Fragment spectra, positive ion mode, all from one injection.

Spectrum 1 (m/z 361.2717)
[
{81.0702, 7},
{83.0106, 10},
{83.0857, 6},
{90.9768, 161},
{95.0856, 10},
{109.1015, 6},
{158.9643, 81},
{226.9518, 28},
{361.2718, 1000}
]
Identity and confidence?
Composition C21H38NaO3+; not identified further. Another ion of the same compound would help confirm this. Retention 6.2 min.

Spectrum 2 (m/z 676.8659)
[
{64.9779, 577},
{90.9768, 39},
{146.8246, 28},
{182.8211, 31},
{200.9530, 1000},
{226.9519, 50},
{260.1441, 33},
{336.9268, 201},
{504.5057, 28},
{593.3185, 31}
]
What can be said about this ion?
Likely inorganic or metal-containing ion. Estimated probability 0.80. Retention 6.5 min.

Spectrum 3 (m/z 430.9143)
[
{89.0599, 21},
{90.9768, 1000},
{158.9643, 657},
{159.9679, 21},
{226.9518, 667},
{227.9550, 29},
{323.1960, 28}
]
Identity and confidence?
Reads as salt cluster ion (C6H6O12Na7+). Estimated probability 0.84. Retention 6.3 min.

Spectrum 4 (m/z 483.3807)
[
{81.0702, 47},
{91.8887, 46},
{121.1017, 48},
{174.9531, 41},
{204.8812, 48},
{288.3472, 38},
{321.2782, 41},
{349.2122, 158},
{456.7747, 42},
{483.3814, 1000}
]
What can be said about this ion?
Low-mass fragments fit 121.1017 C9H13+, 81.0702 C6H9+. No confident formula. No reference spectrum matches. Retention 6.6 min.

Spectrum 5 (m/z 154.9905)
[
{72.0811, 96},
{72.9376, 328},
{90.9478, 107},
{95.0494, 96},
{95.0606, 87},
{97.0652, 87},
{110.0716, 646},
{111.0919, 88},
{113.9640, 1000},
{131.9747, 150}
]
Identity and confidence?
Reads as iron adduct ion (FeC4H7N2O+). Estimated probability 0.95. Retention 6.2 min.

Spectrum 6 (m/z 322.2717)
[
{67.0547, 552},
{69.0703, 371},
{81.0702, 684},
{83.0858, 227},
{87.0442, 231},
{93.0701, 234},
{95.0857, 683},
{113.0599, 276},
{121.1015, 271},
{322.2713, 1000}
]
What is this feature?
[M+Na]+ of C18H37NO2; probably Palmitoylethanolamide, CCCCCCCCCCCCCCCC(=O)NCCO or a near isomer. Likely class: Organonitrogen compounds. Another ion of the same compound would help confirm this. Estimated probability 0.82. Retention 6.1 min.

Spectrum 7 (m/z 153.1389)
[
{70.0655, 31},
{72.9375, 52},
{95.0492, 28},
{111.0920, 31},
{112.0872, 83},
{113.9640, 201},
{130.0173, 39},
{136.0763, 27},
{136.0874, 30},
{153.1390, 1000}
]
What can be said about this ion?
Neutral losses: C3H6 to 111.0920. Tentative composition C9H17N2+. Another ion of the same compound would help confirm this. Retention 6.3 min.

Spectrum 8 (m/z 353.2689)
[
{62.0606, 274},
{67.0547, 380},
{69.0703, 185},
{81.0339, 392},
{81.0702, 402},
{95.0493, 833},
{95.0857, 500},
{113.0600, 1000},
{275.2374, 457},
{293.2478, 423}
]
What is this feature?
Neutral losses: C2H4O2 to 293.2478. Composition C21H37O4+; not identified further. A better scan would help confirm this. Estimated probability 0.96. Retention 6.4 min.
Chance of each structure for C21H36O4 [M+H]+: Persenone C, CCC=CCCCCCCCCCC=CC(=O)CC(O)COC(C)=O 0.10 | not listed 0.90

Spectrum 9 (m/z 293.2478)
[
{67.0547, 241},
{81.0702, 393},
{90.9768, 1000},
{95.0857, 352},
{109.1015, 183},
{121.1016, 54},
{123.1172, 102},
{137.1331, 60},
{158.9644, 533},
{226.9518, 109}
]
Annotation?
Composition C19H33O2+; not identified further. Some main peaks are unassigned, so the spectrum may be mixed. Retention 6.2 min.

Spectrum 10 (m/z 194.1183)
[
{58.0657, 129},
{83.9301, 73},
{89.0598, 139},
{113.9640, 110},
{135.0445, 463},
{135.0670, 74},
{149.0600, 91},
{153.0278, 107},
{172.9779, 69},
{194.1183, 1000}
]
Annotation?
Neutral losses: C2H7N to 149.0600, C3H9N to 135.0445. C11H16NO2+; most likely C11H15NO2 as [M+H]+. No structure assigned. Estimated probability 0.75. Retention 6.4 min.

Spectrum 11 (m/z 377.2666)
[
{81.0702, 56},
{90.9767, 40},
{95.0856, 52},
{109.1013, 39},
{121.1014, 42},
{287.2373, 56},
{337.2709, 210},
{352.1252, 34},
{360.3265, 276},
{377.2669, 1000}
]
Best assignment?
Tentative composition C21H38NaO4+. Estimated probability 0.58. Retention 6.1 min.

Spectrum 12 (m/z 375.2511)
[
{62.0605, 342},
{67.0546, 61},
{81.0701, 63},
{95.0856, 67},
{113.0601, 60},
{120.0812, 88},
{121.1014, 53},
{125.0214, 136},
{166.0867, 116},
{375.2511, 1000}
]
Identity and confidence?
Low-mass fragments fit 121.1014 C9H13+, 120.0812 C8H10N+, 113.0601 C6H9O2+, 95.0856 C7H11+, 81.0701 C6H9+, 67.0546 C5H7+, 62.0605 C2H8NO+. Commonly read as 120.0812 (phenylalanine immonium), though other structures fit. No confident formula. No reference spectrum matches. Retention 6.3 min.

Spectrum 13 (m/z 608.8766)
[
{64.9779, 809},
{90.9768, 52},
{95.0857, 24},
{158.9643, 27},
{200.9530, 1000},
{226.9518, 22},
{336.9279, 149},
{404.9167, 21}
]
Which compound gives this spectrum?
Likely inorganic or metal-containing ion. Estimated probability 0.80. Retention 6.4 min.

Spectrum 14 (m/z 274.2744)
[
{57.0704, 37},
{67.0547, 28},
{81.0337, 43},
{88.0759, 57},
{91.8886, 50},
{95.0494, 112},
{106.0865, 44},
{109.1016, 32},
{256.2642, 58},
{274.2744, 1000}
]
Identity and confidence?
Neutral losses: H2O to 256.2642. Composition C16H36NO2+; not identified further. Likely class: Fatty Acyls. Estimated probability 1.00. Retention 6.3 min.

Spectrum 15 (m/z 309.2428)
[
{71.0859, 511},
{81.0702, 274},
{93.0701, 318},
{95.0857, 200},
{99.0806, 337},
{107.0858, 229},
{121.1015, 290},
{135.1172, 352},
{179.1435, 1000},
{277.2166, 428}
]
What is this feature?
Neutral losses: CH4O to 277.2166. Tentatively the lipid FA 18:3;O methyl ester (C19H32O3, [M+H]+). Estimated probability 0.65. Retention 6.3 min.

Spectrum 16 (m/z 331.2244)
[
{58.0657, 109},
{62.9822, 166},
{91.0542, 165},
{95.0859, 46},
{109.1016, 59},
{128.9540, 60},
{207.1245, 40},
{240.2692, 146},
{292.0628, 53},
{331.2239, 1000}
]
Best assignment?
Low-mass fragments fit 109.1016 C8H13+, 95.0859 C7H11+, 91.0542 C7H7+, 58.0657 C3H8N+. Commonly read as 91.0542 (benzyl or tropylium), though other structures fit. No confident formula. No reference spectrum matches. Retention 6.3 min.

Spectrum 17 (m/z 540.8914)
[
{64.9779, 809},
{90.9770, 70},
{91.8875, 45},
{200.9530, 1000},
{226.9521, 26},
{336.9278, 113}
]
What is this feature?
Likely inorganic or metal-containing ion. Estimated probability 0.80. Retention 6.2 min.

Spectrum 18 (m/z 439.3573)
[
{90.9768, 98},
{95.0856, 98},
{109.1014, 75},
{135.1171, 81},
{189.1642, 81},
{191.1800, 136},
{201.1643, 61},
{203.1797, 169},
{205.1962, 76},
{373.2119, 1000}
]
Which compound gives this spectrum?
Composition C30H47O2+; not identified further. Some main peaks are unassigned, so the spectrum may be mixed. Retention 6.5 min.

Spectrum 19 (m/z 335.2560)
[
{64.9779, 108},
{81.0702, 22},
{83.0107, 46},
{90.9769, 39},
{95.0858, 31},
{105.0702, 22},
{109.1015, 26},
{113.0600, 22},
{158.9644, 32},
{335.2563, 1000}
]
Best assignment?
Tentative composition C19H36NaO3+. Estimated probability 0.68. Retention 6.2 min.

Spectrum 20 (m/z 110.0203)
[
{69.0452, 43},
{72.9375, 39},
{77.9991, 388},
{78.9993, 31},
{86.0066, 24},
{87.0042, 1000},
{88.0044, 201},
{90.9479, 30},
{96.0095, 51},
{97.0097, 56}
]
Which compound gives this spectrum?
Reads as magnesium adduct ion (MgC2H4N3O+). A better scan would help confirm this. Estimated probability 0.89. Retention 6.2 min.

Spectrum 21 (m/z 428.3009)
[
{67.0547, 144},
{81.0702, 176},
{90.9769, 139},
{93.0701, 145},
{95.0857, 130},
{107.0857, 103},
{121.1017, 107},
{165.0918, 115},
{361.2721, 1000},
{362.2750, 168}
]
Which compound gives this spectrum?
C23H42NO6+; most likely C23H38O6 as [M+NH4]+. No structure assigned. Retention 6.4 min.

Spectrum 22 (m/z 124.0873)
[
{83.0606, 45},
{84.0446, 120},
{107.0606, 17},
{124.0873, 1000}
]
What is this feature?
Neutral losses: NH3 to 107.0606. Composition C6H10N3+; not identified further. Retention 6.6 min.

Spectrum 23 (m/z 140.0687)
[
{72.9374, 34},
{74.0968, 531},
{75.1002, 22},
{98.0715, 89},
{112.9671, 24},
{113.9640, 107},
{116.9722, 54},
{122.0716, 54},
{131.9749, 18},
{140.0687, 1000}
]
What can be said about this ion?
Low-mass fragments fit 98.0715 C4H8N3+. No confident formula. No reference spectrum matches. Retention 6.6 min.

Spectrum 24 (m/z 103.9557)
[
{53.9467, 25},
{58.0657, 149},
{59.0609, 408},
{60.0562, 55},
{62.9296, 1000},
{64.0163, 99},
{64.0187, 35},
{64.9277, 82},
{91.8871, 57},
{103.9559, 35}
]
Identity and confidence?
No confident formula. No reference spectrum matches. Retention 6.5 min.

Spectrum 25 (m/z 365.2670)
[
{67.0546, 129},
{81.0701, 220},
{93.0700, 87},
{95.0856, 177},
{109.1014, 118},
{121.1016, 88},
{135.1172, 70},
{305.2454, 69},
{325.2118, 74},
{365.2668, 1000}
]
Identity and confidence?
Neutral losses: C2H4O2 to 305.2454. C20H38NaO4+; most likely C20H38O4 as [M+Na]+. No structure assigned. Likely class: Fatty Acyls. Estimated probability 0.89. Retention 6.6 min.
Chance of each structure for C20H38O4 [M+Na]+: 12-acetyloxyoctadecanoic acid, CCCCCCC(CCCCCCCCCCC(=O)O)OC(C)=O 0.14 | 9-acetyloxyoctadecanoic acid, CCCCCCCCCC(CCCCCCCC(=O)O)OC(C)=O 0.08 | 8-acetyloxyoctadecanoic acid, CCCCCCCCCCC(CCCCCCC(=O)O)OC(C)=O 0.05 | 10-acetyloxyoctadecanoic acid, CCCCCCCCC(CCCCCCCCC(=O)O)OC(C)=O 0.05 | not listed 0.68

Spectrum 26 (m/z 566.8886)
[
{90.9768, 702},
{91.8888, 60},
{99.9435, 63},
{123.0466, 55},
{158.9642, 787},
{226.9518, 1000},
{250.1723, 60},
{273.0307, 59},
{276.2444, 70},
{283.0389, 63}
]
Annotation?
Likely inorganic or metal-containing ion. Estimated probability 0.80. Retention 6.4 min.

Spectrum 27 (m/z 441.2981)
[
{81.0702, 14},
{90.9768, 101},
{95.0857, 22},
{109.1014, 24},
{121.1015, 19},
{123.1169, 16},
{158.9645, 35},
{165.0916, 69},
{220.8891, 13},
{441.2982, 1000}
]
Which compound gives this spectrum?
Tentative composition C26H42NaO4+. Retention 6.1 min.

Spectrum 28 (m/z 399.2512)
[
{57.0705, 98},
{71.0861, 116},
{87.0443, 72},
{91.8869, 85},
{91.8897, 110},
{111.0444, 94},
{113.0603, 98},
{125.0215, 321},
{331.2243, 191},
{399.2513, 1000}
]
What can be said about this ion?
Tentative composition C23H36NaO4+. Estimated probability 0.57. Retention 6.3 min.

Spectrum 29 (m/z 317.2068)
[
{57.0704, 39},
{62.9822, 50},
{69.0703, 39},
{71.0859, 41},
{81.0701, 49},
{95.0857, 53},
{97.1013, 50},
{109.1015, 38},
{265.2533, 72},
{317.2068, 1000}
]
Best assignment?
Low-mass fragments fit 109.1015 C8H13+, 97.1013 C7H13+, 95.0857 C7H11+, 81.0701 C6H9+, 71.0859 C5H11+, 69.0703 C5H9+, 57.0704 C4H9+. No confident formula. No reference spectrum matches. Retention 6.3 min.

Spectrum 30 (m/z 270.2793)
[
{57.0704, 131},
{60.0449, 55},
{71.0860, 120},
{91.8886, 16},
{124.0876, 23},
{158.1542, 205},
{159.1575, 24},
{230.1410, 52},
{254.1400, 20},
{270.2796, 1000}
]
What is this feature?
C17H36NO+; most likely C17H35NO as [M+H]+. No structure assigned. A better scan would help confirm this. Estimated probability 0.87. Retention 6.6 min.
Chance of each structure for C17H35NO [M+H]+: N-octylnonanamide, CCCCCCCCNC(=O)CCCCCCCC 0.09 | N,N-bis(2-ethylhexyl)formamide, CCCCC(CC)CN(C=O)CC(CC)CCCC 0.04 | 7-methyl-N-octyloctanamide, CCCCCCCCNC(=O)CCCCCC(C)C 0.04 | not listed 0.83

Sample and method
Organism: Homo sapiens
Acquired on: Q Exactive
Preparation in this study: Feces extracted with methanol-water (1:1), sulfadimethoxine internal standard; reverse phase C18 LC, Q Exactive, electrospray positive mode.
Treatment: omnivore diet
Extract: methanol-water (1:1)
Material form: aqueous
Material: feces
Method: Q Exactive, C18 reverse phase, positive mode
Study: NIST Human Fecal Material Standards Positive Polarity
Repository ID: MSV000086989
